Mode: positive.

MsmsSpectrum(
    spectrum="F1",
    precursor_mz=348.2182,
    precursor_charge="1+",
    ms2=[(124.112, 3.0, "C8H14N+"), (213.091, 1.3), (215.107, 1.4, "C14H15O2+"), (241.122, 1.4), (243.102, 1.4), (271.095, 1.3), (287.127, 1.5), (303.122, 1.5), (316.191, 30.5, "C19H26NO3+"), (317.194, 5.8), (331.116, 1.5), (346.201, 1.7), (346.238, 3.0), (348.217, 100.0, "C20H30NO4+ (precursor)")]
)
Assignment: Likely formula C20H29NO4 ([M+H]+, ion C20H30NO4+). Eluted at 5.0 min.

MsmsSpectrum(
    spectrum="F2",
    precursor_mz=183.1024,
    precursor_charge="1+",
    ms2=[(95.086, 40.8, "C7H11+"), (107.086, 44.7, "C8H11+"), (109.065, 55.4, "C7H9O+"), (109.102, 37.7, "C8H13+"), (113.964, 94.4), (121.101, 39.9, "C9H13+"), (123.081, 96.1, "C8H11O+"), (137.096, 65.1, "C9H13O+"), (141.959, 43.5), (149.096, 45.9), (155.086, 39.5), (155.107, 100.0, "C9H15O2+"), (165.091, 43.0, "C10H13O2+"), (183.102, 77.9, "C10H15O3+ (precursor)")]
)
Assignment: Likely formula C10H14O3 ([M+H]+, ion C10H15O3+). Eluted at 5.1 min.

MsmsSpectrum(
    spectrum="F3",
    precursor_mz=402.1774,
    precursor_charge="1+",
    ms2=[(163.076, 63.4, "C10H11O2+"), (219.102, 59.1, "C13H15O3+"), (261.112, 62.7, "C15H17O4+"), (267.138, 59.1), (283.096, 63.6, "C17H15O4+"), (297.112, 68.1), (307.117, 60.6), (341.100, 85.2), (349.127, 67.3), (355.155, 72.6), (367.139, 100.0, "C18H23O8+"), (400.153, 98.6), (400.214, 84.4), (400.247, 82.2)]
)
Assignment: Tentative composition C18H28NO9+. Eluted at 5.1 min.

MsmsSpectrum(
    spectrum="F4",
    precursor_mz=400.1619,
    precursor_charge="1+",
    ms2=[(59.050, 13.0, "C3H7O+"), (89.060, 3.6), (117.055, 100.0, "C5H9O3+"), (118.058, 4.9), (161.081, 12.4, "C7H13O4+"), (173.096, 3.3), (319.154, 3.9), (337.127, 4.8), (347.148, 3.9), (363.144, 4.8), (365.123, 4.3, "C18H21O8+"), (365.160, 4.6), (383.133, 4.6, "C18H23O9+"), (398.233, 6.9)]
)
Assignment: Tentative composition C18H26NO9+. Eluted at 5.1 min.

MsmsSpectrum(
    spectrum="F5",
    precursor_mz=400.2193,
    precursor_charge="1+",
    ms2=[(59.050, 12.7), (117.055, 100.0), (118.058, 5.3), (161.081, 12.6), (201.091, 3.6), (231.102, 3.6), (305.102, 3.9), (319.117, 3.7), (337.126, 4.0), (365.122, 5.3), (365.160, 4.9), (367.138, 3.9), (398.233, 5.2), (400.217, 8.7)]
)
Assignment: Low-mass fragments fit 117.055 C5H9O3+, 59.050 C3H7O+. Formula candidates: C16H34NO10+ (45% of fragment height). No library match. Eluted at 5.2 min.

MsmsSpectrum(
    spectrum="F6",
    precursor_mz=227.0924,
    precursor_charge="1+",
    ms2=[(107.050, 27.4, "C7H7O+"), (123.081, 7.3, "C8H11O+"), (149.096, 8.2, "C10H13O+"), (153.055, 25.1, "C8H9O3+"), (167.070, 100.0, "C9H11O3+"), (168.074, 9.0), (169.086, 5.6, "C9H13O3+"), (177.091, 6.0), (183.117, 5.5), (199.076, 4.6), (199.112, 7.4), (225.091, 8.8), (225.112, 7.0), (225.128, 9.6)]
)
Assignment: Likely formula C11H14O5 ([M+H]+, ion C11H15O5+). Eluted at 5.3 min.

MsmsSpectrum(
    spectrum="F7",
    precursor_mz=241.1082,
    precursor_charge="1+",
    ms2=[(107.050, 23.2, "C7H7O+"), (121.101, 3.7), (151.075, 3.4), (165.091, 4.2, "C10H13O2+"), (167.070, 100.0, "C9H11O3+"), (168.074, 9.2), (181.086, 5.4, "C10H13O3+"), (195.117, 3.4), (197.096, 3.3), (205.170, 4.2), (213.091, 3.9), (224.165, 4.2), (239.107, 6.0), (241.107, 4.6, "C12H17O5+ (precursor)")]
)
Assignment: Likely formula C12H16O5 ([M+H]+, ion C12H17O5+). Eluted at 5.3 min.
Ranked candidates for C12H16O5 [M+H]+: 0.10 methyl 3-[5-(3-methoxy-3-oxopropyl)furan-2-yl]propanoate, COC(=O)CCc1ccc(CCC(=O)OC)o1; 0.90 none of these

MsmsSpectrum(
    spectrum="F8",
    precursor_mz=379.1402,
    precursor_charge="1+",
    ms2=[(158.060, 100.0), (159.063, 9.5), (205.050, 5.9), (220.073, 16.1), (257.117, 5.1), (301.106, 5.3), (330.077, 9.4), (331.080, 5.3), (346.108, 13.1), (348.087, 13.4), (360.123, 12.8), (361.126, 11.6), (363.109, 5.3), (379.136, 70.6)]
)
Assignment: Tentative composition C19H23O8+. This scan alone may not settle the call. Eluted at 5.1 min.

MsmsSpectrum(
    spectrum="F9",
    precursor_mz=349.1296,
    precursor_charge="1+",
    ms2=[(173.096, 22.4, "C12H13O+"), (199.112, 22.5, "C14H15O+"), (201.091, 26.1, "C13H13O2+"), (215.107, 25.8, "C14H15O2+"), (227.107, 23.9, "C15H15O2+"), (229.086, 24.0, "C14H13O3+"), (229.123, 25.3, "C15H17O2+"), (243.102, 26.7, "C15H15O3+"), (289.105, 28.0), (303.121, 26.6), (331.115, 23.2), (347.149, 27.1), (347.201, 23.0), (349.127, 100.0, "C18H21O7+ (precursor)")]
)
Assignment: Likely formula C18H20O7 ([M+H]+, ion C18H21O7+). Eluted at 5.3 min.

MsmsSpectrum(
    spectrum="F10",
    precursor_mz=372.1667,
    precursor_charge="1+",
    ms2=[(175.075, 40.3, "C11H11O2+"), (217.086, 42.6), (231.102, 40.7, "C14H15O3+"), (239.106, 45.0, "C16H15O2+"), (267.101, 47.6), (283.133, 40.2), (291.123, 52.0, "C16H19O5+"), (293.101, 49.9, "C15H17O6+"), (309.132, 47.2), (311.129, 54.4), (319.117, 45.3, "C17H19O6+"), (327.122, 49.9), (337.128, 100.0, "C17H21O7+"), (355.136, 58.1)]
)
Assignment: Tentative composition C17H26NO8+. Eluted at 5.0 min.
Ranked candidates for C17H22O8 [M+NH4]+: 0.40 Fusarenon X, CC(=O)OC1C(O)C2OC3C=C(C)C(=O)C(O)C3(CO)C1(C)C21CO1; 0.04 CC(=O)OC1C2C(C(=O)OC2(C)CO)C2(O)CCC3C(=O)OC1C32C; 0.56 none of these

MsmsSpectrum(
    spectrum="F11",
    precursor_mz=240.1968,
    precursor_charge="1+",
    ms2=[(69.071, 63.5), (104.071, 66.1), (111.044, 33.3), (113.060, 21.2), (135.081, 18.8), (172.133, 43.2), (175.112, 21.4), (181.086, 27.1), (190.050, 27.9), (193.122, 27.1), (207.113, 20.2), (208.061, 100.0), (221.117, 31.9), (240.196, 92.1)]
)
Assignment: Tentative composition C14H26NO2+. Eluted at 5.1 min.

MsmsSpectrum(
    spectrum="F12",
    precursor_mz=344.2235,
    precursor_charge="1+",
    ms2=[(102.092, 6.0, "C5H12NO+"), (177.151, 9.9, "C12H19N+•"), (202.159, 6.7, "C14H20N+"), (211.112, 3.0, "C15H15O+"), (213.091, 3.0, "C14H13O2+"), (239.107, 3.4), (253.122, 3.3), (257.117, 3.0, "C16H17O3+"), (283.133, 2.9), (285.111, 3.7), (299.127, 4.6), (300.232, 28.6, "C20H30NO+"), (301.235, 6.3), (344.222, 100.0, "C21H30NO3+ (precursor)")]
)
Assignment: Tentative composition C21H30NO3+. Eluted at 5.2 min.

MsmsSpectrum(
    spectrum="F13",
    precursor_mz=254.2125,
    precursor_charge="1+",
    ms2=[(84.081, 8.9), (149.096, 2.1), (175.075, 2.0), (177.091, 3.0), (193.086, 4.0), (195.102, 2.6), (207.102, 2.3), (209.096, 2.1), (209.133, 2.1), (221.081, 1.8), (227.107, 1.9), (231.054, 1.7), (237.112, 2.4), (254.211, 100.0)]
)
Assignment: Tentative composition C15H28NO2+. Eluted at 5.2 min.

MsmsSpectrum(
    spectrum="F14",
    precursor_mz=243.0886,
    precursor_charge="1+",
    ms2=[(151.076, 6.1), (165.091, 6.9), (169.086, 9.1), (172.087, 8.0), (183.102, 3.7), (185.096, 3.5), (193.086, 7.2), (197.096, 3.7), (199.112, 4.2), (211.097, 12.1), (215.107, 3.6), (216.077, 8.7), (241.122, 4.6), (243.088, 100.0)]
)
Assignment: Tentative composition C12H11N4O2+. Eluted at 5.2 min.

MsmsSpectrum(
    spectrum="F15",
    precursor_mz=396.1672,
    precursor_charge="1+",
    ms2=[(201.091, 43.7, "C13H13O2+"), (229.086, 45.3, "C14H13O3+"), (229.122, 44.2, "C15H17O2+"), (231.102, 51.4, "C14H15O3+"), (257.117, 48.7, "C16H17O3+"), (271.133, 43.5, "C17H19O3+"), (273.111, 55.4), (317.136, 51.0), (333.132, 56.4), (361.127, 44.5), (377.160, 54.6), (379.137, 72.6), (394.223, 50.7), (396.165, 100.0, "C19H26NO8+ (precursor)")]
)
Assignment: Tentative composition C19H26NO8+. Eluted at 5.1 min.

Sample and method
Listed for the study as a whole: Synechococcus, environmental samples
Instrument: Q Exactive HF-X
Preparation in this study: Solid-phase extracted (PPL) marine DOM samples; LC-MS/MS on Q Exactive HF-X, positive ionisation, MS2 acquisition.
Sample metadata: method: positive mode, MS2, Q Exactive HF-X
Study: DOM Interlab-LCMS 2021 - lab 18
Keywords: DOM, Interlab LCMS
